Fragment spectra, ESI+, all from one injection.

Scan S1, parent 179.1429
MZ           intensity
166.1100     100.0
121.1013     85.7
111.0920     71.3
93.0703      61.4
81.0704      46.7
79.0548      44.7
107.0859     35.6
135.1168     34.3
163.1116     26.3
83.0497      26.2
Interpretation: Low-mass fragments fit 163.1116 C11H15O+, 135.1168 C10H15+, 121.1013 C9H13+, 111.0920 C6H11N2+, 107.0859 C8H11+, 93.0703 C7H9+, 83.0497 C5H7O+, 81.0704 C6H9+, 79.0548 C6H7+. Formula: undetermined. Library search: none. tR 10.0 min.

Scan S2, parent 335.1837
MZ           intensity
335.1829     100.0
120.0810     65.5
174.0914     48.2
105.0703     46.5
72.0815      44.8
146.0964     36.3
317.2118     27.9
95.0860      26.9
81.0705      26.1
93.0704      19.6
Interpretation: Low-mass fragments fit 146.0964 C10H12N+, 120.0810 C8H10N+, 105.0703 C8H9+, 95.0860 C7H11+, 93.0704 C7H9+, 81.0705 C6H9+. Formula: undetermined. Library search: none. tR 10.1 min.

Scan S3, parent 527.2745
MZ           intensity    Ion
509.2641     100.0        C29H37N2O6+
436.2117     98.6         C26H30NO5+
70.0658      80.9         C4H8N+
100.0398     79.7         C4H6NO2+
527.2757     71.0         C29H39N2O7+ (precursor)
418.2013     68.9         C26H28NO4+
454.2225     58.9         C26H32NO6+
86.0970      51.4         C5H12N+
491.2537     48.2         C29H35N2O5+
350.1752     42.7         C22H24NO3+
Interpretation: C29H39N2O7+; most likely C29H38N2O7 as [M+H]+. No structure assigned. tR 10.1 min.
Chance of each structure for C29H38N2O7 [M+H]+: 10-epi-hydroxymaltophilin, CCC1CC2CC3C4CC=CC(=O)NCCC(O)C5NC(=O)C(=C(O)C=CC4CC(=O)C3C2(O)C1C)C5=O: 0.10; other: 0.90

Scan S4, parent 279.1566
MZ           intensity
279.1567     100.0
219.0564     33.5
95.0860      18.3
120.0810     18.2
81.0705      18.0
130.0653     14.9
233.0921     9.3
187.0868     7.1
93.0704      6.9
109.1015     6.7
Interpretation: Low-mass fragments fit 130.0653 C9H8N+, 120.0810 C8H10N+, 109.1015 C8H13+, 95.0860 C7H11+, 93.0704 C7H9+, 81.0705 C6H9+. Formula: undetermined. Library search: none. tR 10.1 min.

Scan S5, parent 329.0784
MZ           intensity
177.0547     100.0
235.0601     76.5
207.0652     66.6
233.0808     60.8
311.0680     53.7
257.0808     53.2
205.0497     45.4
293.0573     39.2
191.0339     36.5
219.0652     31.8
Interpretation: Losses from the precursor: H2O to 311.0680, 2 H2O to 293.0573. Formula: undetermined. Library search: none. tR 10.2 min.

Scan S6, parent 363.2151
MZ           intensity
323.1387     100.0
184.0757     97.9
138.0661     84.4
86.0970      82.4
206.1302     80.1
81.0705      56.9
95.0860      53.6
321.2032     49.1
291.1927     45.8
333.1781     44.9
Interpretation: Low-mass fragments fit 138.0661 C6H8N3O+, 95.0860 C7H11+, 86.0970 C5H12N+, 81.0705 C6H9+. Formula: undetermined. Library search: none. tR 10.2 min.

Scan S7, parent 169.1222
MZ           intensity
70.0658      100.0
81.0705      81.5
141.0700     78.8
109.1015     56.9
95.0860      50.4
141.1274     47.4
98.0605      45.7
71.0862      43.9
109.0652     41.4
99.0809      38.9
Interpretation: Losses from the precursor: CO to 141.1274, C2H4O2 to 109.1015. Low-mass fragments fit 141.1274 C9H17O+, 109.1015 C8H13+, 109.0652 C7H9O+, 99.0809 C6H11O+, 98.0605 C5H8NO+, 95.0860 C7H11+, 81.0705 C6H9+. Formula: undetermined. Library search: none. tR 10.3 min.

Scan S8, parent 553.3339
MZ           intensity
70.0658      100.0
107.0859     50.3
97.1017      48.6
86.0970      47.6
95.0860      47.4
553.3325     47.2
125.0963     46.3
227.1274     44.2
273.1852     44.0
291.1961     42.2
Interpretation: Low-mass fragments fit 125.0963 C8H13O+, 107.0859 C8H11+, 97.1017 C7H13+, 95.0860 C7H11+, 86.0970 C5H12N+. Formula: undetermined. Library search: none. tR 10.3 min.

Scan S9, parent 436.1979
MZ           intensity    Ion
121.0286     100.0        C7H5O2+
180.1383     46.8         C11H18NO+
153.1274     23.9         C10H17O+
120.0810     23.1         C8H10N+
86.0970      19.0         C5H12N+
81.0705      16.2         C6H9+
135.1169     15.6         C10H15+
262.0798     13.8
93.0704      12.9         C7H9+
208.1331     11.5         C12H18NO2+
Interpretation: Ion formula probably C23H26N5O4+. tR 10.3 min.

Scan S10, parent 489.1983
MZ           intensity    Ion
346.1493     100.0
86.0970      66.9         C5H12N+
70.0658      55.2         C4H8N+
116.0709     52.6         C5H10NO2+
72.0815      41.8         C4H10N+
329.1164     35.0         C20H15N3O2+•
233.0669     33.8
120.0810     28.9         C8H10N+
261.0615     27.4
249.1023     27.2         C16H13N2O+
Interpretation: C23H29N4O8+; most likely C23H28N4O8 as [M+H]+. No structure assigned. A better scan would help confirm this. tR 10.3 min.
Chance of each structure for C23H28N4O8 [M+H]+: O=C(O)CC(NC(=O)C1CCC(=O)N1)C(=O)NC(Cc1ccccc1)C(=O)N1CCCC1C(=O)O (in silico): 0.11; other: 0.89

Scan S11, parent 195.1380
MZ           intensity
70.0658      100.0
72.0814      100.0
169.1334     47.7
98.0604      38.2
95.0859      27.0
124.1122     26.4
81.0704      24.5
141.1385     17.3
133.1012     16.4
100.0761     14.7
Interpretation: Low-mass fragments fit 141.1385 C8H17N2+, 133.1012 C10H13+, 124.1122 C8H14N+, 95.0859 C7H11+, 81.0704 C6H9+. Formula: undetermined. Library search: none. tR 10.3 min.

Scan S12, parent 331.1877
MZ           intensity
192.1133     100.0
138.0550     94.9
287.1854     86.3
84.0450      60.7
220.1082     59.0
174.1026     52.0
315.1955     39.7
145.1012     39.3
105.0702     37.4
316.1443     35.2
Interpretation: Low-mass fragments fit 174.1026 C10H12N3+, 145.1012 C11H13+, 138.0550 C7H8NO2+, 105.0702 C8H9+, 84.0450 C4H6NO+. Formula: undetermined. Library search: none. tR 10.3 min.

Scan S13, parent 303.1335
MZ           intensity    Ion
219.0763     100.0        C11H11N2O3+
158.0600     67.6         C10H8NO+
130.0652     49.3         C9H8N+
132.0444     36.5         C8H6NO+
175.0867     34.4         C10H11N2O+
86.0969      29.0         C5H12N+
157.0760     27.7         C10H9N2+
120.0810     18.0         C8H10N+
146.0600     15.4         C9H8NO+
147.1167     14.8         C11H15+
Interpretation: Ion formula probably C16H19N2O4+. tR 10.3 min.

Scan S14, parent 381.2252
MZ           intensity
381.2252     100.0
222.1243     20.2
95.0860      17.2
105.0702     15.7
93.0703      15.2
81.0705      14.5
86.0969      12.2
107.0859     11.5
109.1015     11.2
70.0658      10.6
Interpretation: Low-mass fragments fit 109.1015 C8H13+, 107.0859 C8H11+, 105.0702 C8H9+, 95.0860 C7H11+, 93.0703 C7H9+, 86.0969 C5H12N+, 81.0705 C6H9+. Formula: undetermined. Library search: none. tR 10.4 min.

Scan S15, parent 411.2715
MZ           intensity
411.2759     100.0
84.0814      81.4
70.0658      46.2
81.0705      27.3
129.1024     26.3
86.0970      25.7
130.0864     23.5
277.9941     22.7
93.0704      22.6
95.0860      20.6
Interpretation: Low-mass fragments fit 130.0864 C6H12NO2+, 129.1024 C6H13N2O+, 95.0860 C7H11+, 93.0704 C7H9+, 86.0970 C5H12N+, 84.0814 C5H10N+, 81.0705 C6H9+. Formula: undetermined. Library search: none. tR 10.4 min.

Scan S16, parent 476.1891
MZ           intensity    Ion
387.8687     100.0
86.0970      96.0         C5H12N+
476.1908     70.2         C22H31NNaO9+ (precursor)
345.1675     69.0         C18H26NaO5+
335.2580     62.0
70.0658      57.6         C4H8N+
116.0708     56.2         C5H10NO2+
260.9643     44.1
433.8747     31.9
72.0814      31.3         C4H10N+
Interpretation: C22H31NNaO9+; most likely C22H31NO9 as [M+Na]+. No structure assigned. A better scan would help confirm this. tR 10.4 min.

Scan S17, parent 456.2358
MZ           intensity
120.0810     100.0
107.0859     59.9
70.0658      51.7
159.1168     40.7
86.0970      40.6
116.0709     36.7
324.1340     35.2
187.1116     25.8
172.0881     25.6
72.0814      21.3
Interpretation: Low-mass fragments fit 159.1168 C12H15+, 120.0810 C8H10N+, 116.0709 C5H10NO2+, 107.0859 C8H11+, 86.0970 C5H12N+. Formula: undetermined. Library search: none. tR 10.4 min.

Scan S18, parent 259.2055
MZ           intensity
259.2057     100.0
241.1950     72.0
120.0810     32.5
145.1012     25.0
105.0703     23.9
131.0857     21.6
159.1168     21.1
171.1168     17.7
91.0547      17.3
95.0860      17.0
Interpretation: Losses from the precursor: H2O to 241.1950. Low-mass fragments fit 171.1168 C13H15+, 159.1168 C12H15+, 145.1012 C11H13+, 131.0857 C10H11+, 105.0703 C8H9+, 95.0860 C7H11+, 91.0547 C7H7+. Formula: undetermined. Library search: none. tR 10.4 min.

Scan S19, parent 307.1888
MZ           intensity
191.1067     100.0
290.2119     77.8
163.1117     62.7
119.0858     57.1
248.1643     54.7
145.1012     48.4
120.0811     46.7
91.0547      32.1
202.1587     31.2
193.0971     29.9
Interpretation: Low-mass fragments fit 163.1117 C11H15O+, 145.1012 C11H13+, 120.0811 C8H10N+, 119.0858 C9H11+, 91.0547 C7H7+. Formula: undetermined. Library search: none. tR 10.4 min.

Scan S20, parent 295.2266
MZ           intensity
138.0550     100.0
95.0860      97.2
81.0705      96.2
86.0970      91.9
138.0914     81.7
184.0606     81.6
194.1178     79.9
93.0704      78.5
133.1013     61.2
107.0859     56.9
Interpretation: Low-mass fragments fit 133.1013 C10H13+, 107.0859 C8H11+, 95.0860 C7H11+, 93.0704 C7H9+, 86.0970 C5H12N+. Formula: undetermined. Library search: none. tR 10.4 min.

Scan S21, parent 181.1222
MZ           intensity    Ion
181.1217     100.0        C11H17O2+ (precursor)
111.0444     67.1         C6H7O2+
135.1169     56.4         C10H15+
121.1014     55.4         C9H13+
107.0859     47.6         C8H11+
135.0806     42.4         C9H11O+
93.0704      41.3         C7H9+
163.1117     40.4         C11H15O+
81.0704      33.5         C6H9+
145.1012     30.6         C11H13+
Interpretation: Likely Dihydroactinidiolide, CC1(C)CCCC2(C)OC(=O)C=C12 or a close isomer (C11H16O2, [M+H]+). tR 10.4 min.
Chance of each structure for C11H16O2 [M+H]+: Dihydroactinidiolide, CC1(C)CCCC2(C)OC(=O)C=C12: 0.40; other: 0.60

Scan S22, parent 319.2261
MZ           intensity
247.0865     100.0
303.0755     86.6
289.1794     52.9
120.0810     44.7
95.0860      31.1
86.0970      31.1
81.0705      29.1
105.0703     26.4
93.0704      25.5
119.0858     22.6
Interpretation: Low-mass fragments fit 119.0858 C9H11+, 105.0703 C8H9+, 95.0860 C7H11+, 93.0704 C7H9+, 86.0970 C5H12N+, 81.0705 C6H9+. Formula: undetermined. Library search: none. tR 10.5 min.

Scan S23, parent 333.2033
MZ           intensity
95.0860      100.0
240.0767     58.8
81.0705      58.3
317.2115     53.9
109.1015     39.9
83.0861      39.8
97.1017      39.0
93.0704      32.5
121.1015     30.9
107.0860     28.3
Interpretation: Low-mass fragments fit 121.1015 C9H13+, 109.1015 C8H13+, 107.0860 C8H11+, 97.1017 C7H13+, 95.0860 C7H11+, 93.0704 C7H9+, 83.0861 C6H11+. Formula: undetermined. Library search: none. tR 10.5 min.

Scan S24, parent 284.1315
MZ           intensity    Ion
120.0527     100.0
119.0493     83.4         C8H7O+
266.2113     65.4
171.0838     57.4         C9H15OS+
223.0736     36.0
95.0860      34.0         C7H11+
115.0215     30.1         C5H7OS+
210.1490     28.8         C12H20NO2+
238.0983     26.5
86.0970      24.8         C5H12N+
Interpretation: Ion formula probably C14H22NO3S+. tR 10.5 min.

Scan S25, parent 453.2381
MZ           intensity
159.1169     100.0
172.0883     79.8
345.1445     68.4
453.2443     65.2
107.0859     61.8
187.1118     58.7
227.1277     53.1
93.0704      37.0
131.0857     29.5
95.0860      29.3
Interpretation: Tentative formulas, best first: C26H33N2O5+ (96% of fragment height). If right, neutral C26H32N2O5, [M+H]+. If C26H33N2O5+: peaks explained: 345.1445 C18H21N2O5+, 227.1277 C12H19O4+, 187.1118 C13H15O+, 159.1169 C12H15+, 131.0857 C10H11+, 107.0859 C8H11+, 95.0860 C7H11+, 93.0704 C7H9+. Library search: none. tR 10.5 min.

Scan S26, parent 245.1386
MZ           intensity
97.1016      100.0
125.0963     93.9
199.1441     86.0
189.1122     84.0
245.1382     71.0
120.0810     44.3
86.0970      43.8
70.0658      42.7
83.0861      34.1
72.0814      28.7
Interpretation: Losses from the precursor: C6H10O5 to 83.0861. Low-mass fragments fit 125.0963 C8H13O+, 120.0810 C8H10N+, 97.1016 C7H13+, 86.0970 C5H12N+, 83.0861 C6H11+. Formula: undetermined. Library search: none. tR 10.5 min.

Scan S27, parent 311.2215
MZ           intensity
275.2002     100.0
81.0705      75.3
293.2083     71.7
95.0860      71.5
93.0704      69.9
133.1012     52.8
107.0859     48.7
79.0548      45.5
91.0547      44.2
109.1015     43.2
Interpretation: Losses from the precursor: 2 H2O to 275.2002. Low-mass fragments fit 133.1012 C10H13+, 109.1015 C8H13+, 107.0859 C8H11+, 95.0860 C7H11+, 93.0704 C7H9+, 91.0547 C7H7+, 81.0705 C6H9+, 79.0548 C6H7+. Formula: undetermined. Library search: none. tR 10.5 min.

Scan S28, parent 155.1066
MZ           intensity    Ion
109.1015     100.0        C8H13+
95.0860      38.9         C7H11+
113.9639     30.7
85.0289      26.9         C4H5O2+
72.9378      24.7
81.0704      23.9         C6H9+
71.0498      23.6         C4H7O+
131.9743     21.7
95.0496      16.1         C6H7O+
137.0960     15.5         C9H13O+
Interpretation: C9H15O2+; most likely C9H14O2 as [M+H]+. No structure assigned. tR 10.6 min.
Chance of each structure for C9H14O2 [M+H]+: 4-Oxo-2-nonenal, CCCCCC(=O)C=CC=O: 0.08; 5-pentyl-3H-furan-2-one, CCCCCC1=CCC(=O)O1: 0.08; 2-propan-2-ylcyclohexane-1,4-dione, CC(C)C1CC(=O)CCC1=O: 0.03; other: 0.81

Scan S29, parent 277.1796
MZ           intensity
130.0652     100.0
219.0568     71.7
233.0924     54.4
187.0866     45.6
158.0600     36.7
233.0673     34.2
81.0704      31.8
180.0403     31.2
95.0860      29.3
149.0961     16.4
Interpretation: Ion formula probably C17H25O3+. Much of the strong signal is not assigned to this ion. tR 10.6 min.

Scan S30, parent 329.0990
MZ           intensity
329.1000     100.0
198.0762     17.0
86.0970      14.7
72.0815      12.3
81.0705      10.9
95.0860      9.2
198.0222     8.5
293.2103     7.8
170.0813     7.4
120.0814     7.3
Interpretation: Low-mass fragments fit 170.0813 C8H12NO3+, 120.0814 C8H10N+, 95.0860 C7H11+, 86.0970 C5H12N+, 81.0705 C6H9+. Formula: undetermined. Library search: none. tR 10.6 min.

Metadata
Species named by the depositors: Streptomyces
Acquired on: Q Exactive
Sample: medium: SY; extract: methanol; genotype: wild type
Dataset: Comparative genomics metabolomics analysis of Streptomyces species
